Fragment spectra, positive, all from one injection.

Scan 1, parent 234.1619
    234.1620  100.0 (precursor)
    198.1853  26.1 (C12H24NO+ loss of HCl)
    181.1588  24.3
    163.1481  51.2
    156.1747  5.0 (C10H22N+ loss of C2H3ClO)
    142.1225  6.2 (C8H16NO+ loss of C4H9Cl)
    139.1482  4.9 (C10H19+ loss of C2H6ClNO)
    139.1116  4.3
    135.1169  6.2
    128.1071  10.8 (C7H14NO+ loss of C5H11Cl)
    125.0962  12.7 (C8H13O+ loss of C4H12ClN)
    123.1167  6.2 (C9H15+ loss of C3H10ClNO)
    121.1014  20.4 (C9H13+ loss of C3H12ClNO)
    114.0917  24.2 (C6H12NO+ loss of C6H13Cl)
    111.0808  20.7 (C7H11O+ loss of C5H14ClN)
    109.1014  8.1 (C8H13+ loss of C4H12ClNO)
    107.0859  21.4 (C8H11+ loss of C4H14ClNO)
    100.0762  28.1 (C5H10NO+ loss of C7H15Cl)
    97.1016  63.1 (C7H13+ loss of C5H12ClNO)
    97.0652  20.3 (C6H9O+ loss of C6H16ClN)
    95.0860  22.6 (C7H11+ loss of C5H14ClNO)
    93.0702  12.9 (C7H9+ loss of C5H16ClNO)
    88.0762  10.3 (C4H10NO+ loss of C8H15Cl)
    86.0606  13.3 (C4H8NO+ loss of C8H17Cl)
    85.0655  5.7 (C5H9O+ loss of C7H16ClN)
    83.0861  91.3 (C6H11+ loss of C6H14ClNO)
    81.0705  28.4 (C6H9+ loss of C6H16ClNO)
    72.0814  8.4 (C4H10N+ loss of C8H15ClO)
    72.0451  4.4 (C3H6NO+ loss of C9H19Cl)
    71.0861  15.8 (C5H11+ loss of C7H14ClNO)
    71.0498  8.1 (C4H7O+ loss of C8H18ClN)
    69.0705  56.9 (C5H9+ loss of C7H16ClNO)
    67.0549  9.8 (C5H7+ loss of C7H18ClNO)
    57.0706  36.6 (C4H9+ loss of C8H16ClNO)
    57.0343  4.4 (C3H5O+ loss of C9H20ClN)
    55.0549  40.7 (C4H7+ loss of C8H18ClNO)
Assignment: Tentative composition C12H25ClNO+. RT = 564 s.
Possible structures for C12H24ClNO [M+H]+ (probability): 12-chlorododecanamide, NC(=O)CCCCCCCCCCCCl: 0.37 | none of these: 0.63

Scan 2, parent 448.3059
    303.3331  6.7
    217.9601  9.8
    217.9338  19.6
    95.0863  3.9
    80.0001  4.1
    77.0815  4.6
    74.0970  100.0 (C4H12N+)
    57.0705  10.6 (C4H9+)
Assignment: Tentative composition C26H42NO5+. RT = 568 s

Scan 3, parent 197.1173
    197.1165  46.5 (precursor)
    182.1082  3.8
    179.1067  59.5 (C11H15O2+ loss of H2O)
    169.1008  6.7
    161.0958  2.6
    155.0853  2.4
    151.1480  2.5
    151.1119  27.2 (C10H15O+ loss of CH2O2)
    141.0908  2.6
    141.0547  100.0 (C7H9O3+ loss of C4H8)
    137.0959  11.9 (C9H13O+ loss of C2H4O2)
    133.1005  3.0
    123.1168  3.5
    123.0442  37.0 (C7H7O2+ loss of C4H10O)
    113.0597  6.5 (C6H9O2+ loss of C5H8O)
    111.0802  3.1
    109.1017  8.4 (C8H13+ loss of C3H4O3)
    107.0853  4.3 (C8H11+ loss of C3H6O3)
    99.0804  3.0
    99.0445  24.5 (C5H7O2+ loss of C6H10O)
    97.0289  49.1 (C5H5O2+ loss of C6H12O)
    95.0860  7.2 (C7H11+ loss of C4H6O3)
    95.0496  17.0 (C6H7O+ loss of C5H10O2)
    93.0704  3.1
    85.0651  2.8
    85.0288  2.3
    83.0858  2.8
    81.0703  5.4 (C6H9+ loss of C5H8O3)
    81.0340  8.7 (C5H5O+ loss of C6H12O2)
    80.9481  6.0
    71.0858  2.4
    71.0497  7.4 (C4H7O+ loss of C7H10O2)
    69.0703  3.5
    69.0341  3.1
    67.0548  3.1
    57.0706  66.5 (C4H9+ loss of C7H8O3)
Assignment: Likely formula C11H16O3 ([M+H]+, ion C11H17O3+). RT = 571 s

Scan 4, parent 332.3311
    332.3307  96.6 (precursor)
    240.2685  43.8 (C16H34N+ loss of C7H8)
    224.7715  3.0
    119.0860  2.4
    91.0547  100.0 (C7H7+)
    82.0181  2.1
    58.0658  42.5 (C3H8N+)
Assignment: Likely Benzyl-dimethyl-tetradecylammonium, CCCCCCCCCCCCCC[N+](C)(C)Cc1ccccc1 or a close isomer (C23H42N, [M]+). RT = 571 s.
Possible structures for C23H42N [M]+ (probability): Benzyl-dimethyl-tetradecylammonium, CCCCCCCCCCCCCC[N+](C)(C)Cc1ccccc1: 0.81 | none of these: 0.19

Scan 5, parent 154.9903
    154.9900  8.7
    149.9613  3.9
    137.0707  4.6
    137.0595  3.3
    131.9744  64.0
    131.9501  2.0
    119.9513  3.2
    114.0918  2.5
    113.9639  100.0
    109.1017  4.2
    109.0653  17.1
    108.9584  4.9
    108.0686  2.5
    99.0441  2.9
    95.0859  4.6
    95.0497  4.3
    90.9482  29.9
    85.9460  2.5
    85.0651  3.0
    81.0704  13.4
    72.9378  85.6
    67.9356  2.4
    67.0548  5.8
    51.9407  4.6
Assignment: Reads as inorganic or metal-containing ion. RT = 572 s

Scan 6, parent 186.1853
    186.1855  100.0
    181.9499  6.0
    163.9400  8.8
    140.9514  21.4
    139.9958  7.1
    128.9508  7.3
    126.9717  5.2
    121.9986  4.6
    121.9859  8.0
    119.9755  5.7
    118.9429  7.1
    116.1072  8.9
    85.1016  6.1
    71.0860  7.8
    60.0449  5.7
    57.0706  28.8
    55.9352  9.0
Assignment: Likely formula C11H23NO ([M+H]+, ion C11H24NO+). RT = 572 s

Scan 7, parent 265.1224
    265.1221  100.0 (precursor)
    249.0893  5.3
    248.1213  1.9
    247.1111  3.9
    237.1287  1.7
    237.1193  3.0
    237.0909  47.3 (C16H13O2+ loss of C2H4)
    223.9079  1.9
    223.1109  2.2
    221.0597  2.7 (C15H9O2+ loss of C3H8)
    219.0797  4.3
    218.9865  1.9
    218.0722  2.4
    209.0599  20.3 (C14H9O2+ loss of C4H8)
    205.1587  2.6
    205.1222  2.9
    191.1066  63.9
    163.1117  5.3
    149.0965  2.4
    145.1015  3.2 (C11H13+ loss of C7H4O2)
    135.0796  1.9
    121.1014  3.4
    107.0860  3.5 (C8H11+ loss of C10H6O2)
    93.0700  2.6 (C7H9+ loss of C11H8O2)
    69.0705  3.5 (C5H9+ loss of C13H8O2)
    57.0707  2.0
    57.0340  6.7 (C3H5O+)
Assignment: Likely formula C18H16O2 ([M+H]+, ion C18H17O2+). RT = 574 s

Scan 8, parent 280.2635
    263.2357  12.3
    245.2254  9.4
    223.8049  7.8
    223.7846  8.0
    161.1328  11.7
    160.1661  6.1
    138.9947  100.0
    135.1160  7.2
    133.1016  11.5 (C10H13+ loss of C8H21NO)
    123.1171  10.5 (C9H15+ loss of C9H19NO)
    119.0860  11.8 (C9H11+ loss of C9H23NO)
    114.0918  7.2 (C6H12NO+ loss of C12H22)
    109.1012  20.5 (C8H13+ loss of C10H21NO)
    105.0702  6.6 (C8H9+ loss of C10H25NO)
    97.1014  16.0 (C7H13+ loss of C11H21NO)
    95.0858  25.0 (C7H11+ loss of C11H23NO)
    93.0704  6.0 (C7H9+ loss of C11H25NO)
    83.0860  16.0 (C6H11+ loss of C12H23NO)
    81.0705  30.5 (C6H9+ loss of C12H25NO)
    69.0704  20.4 (C5H9+)
    68.9596  5.3
    67.0548  12.1 (C5H7+)
    55.0549  9.6 (C4H7+)
Assignment: Composition C18H34NO+; not identified further. RT = 578 s

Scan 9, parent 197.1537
    197.1536  73.2 (precursor)
    182.1090  9.4
    179.1433  43.8 (C12H19O+ loss of H2O)
    169.1012  9.4
    155.0857  6.5
    151.1481  100.0 (C11H19+ loss of CH2O2)
    141.0911  8.1 (C8H13O2+ loss of C4H8)
    141.0703  4.6
    141.0547  7.0
    139.1119  9.4 (C9H15O+ loss of C3H6O)
    137.1328  19.9 (C10H17+ loss of C2H4O2)
    137.0963  31.2 (C9H13O+ loss of C3H8O)
    135.1164  5.7 (C10H15+ loss of C2H6O2)
    133.1021  4.4 (C10H13+ loss of C2H8O2)
    127.1115  6.2 (C8H15O+ loss of C4H6O)
    127.0754  12.2 (C7H11O2+ loss of C5H10)
    123.1170  7.5 (C9H15+ loss of C3H6O2)
    123.0805  17.8 (C8H11O+ loss of C4H10O)
    121.1016  6.5 (C9H13+ loss of C3H8O2)
    119.0493  5.9
    109.1015  95.8 (C8H13+ loss of C4H8O2)
    109.0651  9.5 (C7H9O+ loss of C5H12O)
    107.0850  5.4 (C8H11+ loss of C4H10O2)
    105.0336  16.9
    99.0813  7.0 (C6H11O+ loss of C6H10O)
    95.0861  39.0 (C7H11+ loss of C5H10O2)
    83.0861  37.4 (C6H11+ loss of C6H10O2)
    81.0703  16.1 (C6H9+ loss of C6H12O2)
    80.9482  16.1
    71.0496  9.0 (C4H7O+ loss of C8H14O)
    69.0705  19.4 (C5H9+ loss of C7H12O2)
    67.0550  8.7 (C5H7+ loss of C7H14O2)
    59.0498  10.8 (C3H7O+ loss of C9H14O)
    57.0706  56.5 (C4H9+ loss of C8H12O2)
    57.0340  4.4 (C3H5O+ loss of C9H16O)
    55.0549  12.2 (C4H7+ loss of C8H14O2)
Assignment: Likely formula C12H20O2 ([M+H]+, ion C12H21O2+). RT = 579 s

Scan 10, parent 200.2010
    200.2008  100.0 (precursor)
    144.1385  0.5
    130.1228  1.4 (C7H16NO+ loss of C5H10)
    116.1073  3.7 (C6H14NO+ loss of C6H12)
    102.0917  11.0 (C5H12NO+ loss of C7H14)
    100.0761  0.8 (C5H10NO+ loss of C7H16)
    97.1017  0.7
    95.0860  0.7
    88.0762  20.2 (C4H10NO+ loss of C8H16)
    86.0606  0.6
    85.1017  1.1 (C6H13+ loss of C6H13NO)
    83.0861  1.5 (C6H11+ loss of C6H15NO)
    81.0704  0.6
    74.0607  5.5 (C3H8NO+ loss of C9H18)
    71.0862  4.2 (C5H11+ loss of C7H15NO)
    71.0498  0.9 (C4H7O+ loss of C8H19N)
    69.0705  1.5 (C5H9+ loss of C7H17NO)
    57.0706  10.5 (C4H9+ loss of C8H17NO)
    55.0550  0.8
    50.0489  1.0
Assignment: Likely Dodecanamide, CCCCCCCCCCCC(N)=O or a close isomer (C12H25NO, [M+H]+). RT = 580 s.
Possible structures for C12H25NO [M+H]+ (probability): Dodecanamide, CCCCCCCCCCCC(N)=O: 0.76 | none of these: 0.24

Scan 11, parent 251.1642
    251.1647  100.0 (precursor)
    233.1543  19.5 (C15H21O2+ loss of H2O)
    223.1467  3.9
    209.1535  4.0 (C13H21O2+ loss of C2H2O)
    195.1156  9.2
    191.1437  17.7 (C13H19O+ loss of C2H4O2)
    187.1495  4.5 (C14H19+ loss of CH2O2 + H2O)
    177.1263  3.4
    177.0917  6.0 (C11H13O2+ loss of C4H10O)
    173.1330  5.9 (C13H17+ loss of C2H6O3)
    163.1484  6.0 (C12H19+ loss of C3H4O3)
    149.1322  3.3 (C11H17+ loss of C4H6O3)
    149.0961  9.1 (C10H13O+ loss of C5H10O2)
    149.0237  17.4
    145.1016  3.5 (C11H13+ loss of C4H10O3)
    135.1172  8.2 (C10H15+ loss of C5H8O3)
    135.0806  3.3 (C9H11O+ loss of C6H12O2)
    133.1012  8.2 (C10H13+ loss of C5H10O3)
    131.0861  3.5 (C10H11+ loss of C5H12O3)
    123.0803  4.5 (C8H11O+ loss of C7H12O2)
    121.1014  15.2 (C9H13+ loss of C6H10O3)
    119.0856  3.7 (C9H11+ loss of C6H12O3)
    111.0805  3.3 (C7H11O+ loss of C8H12O2)
    109.1014  5.0 (C8H13+ loss of C7H10O3)
    107.0858  8.5 (C8H11+ loss of C7H12O3)
    98.9847  25.6
    97.0650  7.0 (C6H9O+ loss of C9H14O2)
    95.0860  9.1 (C7H11+ loss of C8H12O3)
    93.0704  4.7 (C7H9+ loss of C8H14O3)
    83.0861  4.5 (C6H11+ loss of C9H12O3)
    81.0704  6.8 (C6H9+ loss of C9H14O3)
    79.0549  4.1 (C6H7+ loss of C9H16O3)
    69.0705  5.3 (C5H9+ loss of C10H14O3)
    67.0548  3.4 (C5H7+ loss of C10H16O3)
    59.0500  4.9 (C3H7O+ loss of C12H16O2)
    57.0705  16.3 (C4H9+ loss of C11H14O3)
Assignment: Composition C15H23O3+; not identified further. This scan alone may not settle the call. RT = 581 s

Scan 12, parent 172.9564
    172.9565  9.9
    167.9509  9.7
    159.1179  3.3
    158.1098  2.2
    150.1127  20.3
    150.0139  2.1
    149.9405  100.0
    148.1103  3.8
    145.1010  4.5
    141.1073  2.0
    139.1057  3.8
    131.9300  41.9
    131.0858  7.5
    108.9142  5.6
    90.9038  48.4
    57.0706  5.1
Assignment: Reads as inorganic or metal-containing ion. RT = 581 s

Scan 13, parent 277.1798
    277.1804  3.9 (precursor)
    259.1696  6.1 (C17H23O2+ loss of H2O)
    239.2126  2.2
    221.1169  23.0
    217.1580  2.4
    217.1233  2.3
    203.1413  2.6
    203.1066  24.6 (C13H15O2+ loss of C4H10O)
    185.1332  3.1
    165.0547  100.0 (C9H9O3+ loss of C8H16)
    161.1326  2.3
    161.0954  2.3
    159.1166  3.0
    157.1016  2.7
    147.1178  2.2
    147.0441  92.9 (C9H7O2+ loss of C8H18O)
    133.1011  3.0
    121.1011  4.1 (C9H13+ loss of C8H12O3)
    119.0856  3.5
    119.0488  2.1
    109.1015  2.9
    107.0855  3.2
    105.0703  2.1
    95.0860  3.9
    93.0704  4.4 (C7H9+ loss of C10H16O3)
    81.0704  3.5
    79.0548  2.4
    69.0703  3.5
    67.0549  2.1
    59.0496  2.2
    57.0706  99.9 (C4H9+)
Assignment: Tentatively 3,5-Di-tert-butyl-4-hydroxycinnamic acid, (E)-, CC(C)(C)c1cc(C=CC(=O)O)cc(C(C)(C)C)c1O (C17H24O3, [M+H]+). RT = 582 s.
Possible structures for C17H24O3 [M+H]+ (probability): 3,5-Di-tert-butyl-4-hydroxycinnamic acid, (E)-, CC(C)(C)c1cc(C=CC(=O)O)cc(C(C)(C)C)c1O: 0.70 | 6,8-ditert-butyl-2-hydroxy-2,3-dihydrochromen-4-one, CC(C)(C)c1cc2c(c(C(C)(C)C)c1)OC(O)CC2=O: 0.04 | none of these: 0.26

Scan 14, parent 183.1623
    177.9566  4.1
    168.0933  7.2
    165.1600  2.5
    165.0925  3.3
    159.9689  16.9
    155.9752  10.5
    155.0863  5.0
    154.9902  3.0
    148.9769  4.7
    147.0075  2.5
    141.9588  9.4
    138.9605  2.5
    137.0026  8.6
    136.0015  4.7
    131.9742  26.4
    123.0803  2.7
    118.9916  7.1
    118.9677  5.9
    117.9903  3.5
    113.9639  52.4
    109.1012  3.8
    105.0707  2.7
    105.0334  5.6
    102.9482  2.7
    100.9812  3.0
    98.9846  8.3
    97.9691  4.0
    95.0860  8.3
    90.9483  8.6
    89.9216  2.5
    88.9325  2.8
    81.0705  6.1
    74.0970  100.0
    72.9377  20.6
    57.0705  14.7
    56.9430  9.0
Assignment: Fragments with one fitting formula: 74.0970 C4H12N+. RT = 584 s

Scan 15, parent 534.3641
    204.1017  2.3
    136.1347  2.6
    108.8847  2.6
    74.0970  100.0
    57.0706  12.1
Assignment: Formula candidates: C27H52NO9+, score 0.28. Fragments with one fitting formula: 74.0970 C4H12N+. RT = 585 s

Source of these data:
Source given for the study: environmental samples
MS platform: Q Exactive
Study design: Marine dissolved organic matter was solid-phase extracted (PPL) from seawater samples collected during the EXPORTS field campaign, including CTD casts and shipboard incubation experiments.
Method: LC-MS/MS positive mode, Q Exactive
Material: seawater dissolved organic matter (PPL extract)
Setting: CTD cast seawater
Study: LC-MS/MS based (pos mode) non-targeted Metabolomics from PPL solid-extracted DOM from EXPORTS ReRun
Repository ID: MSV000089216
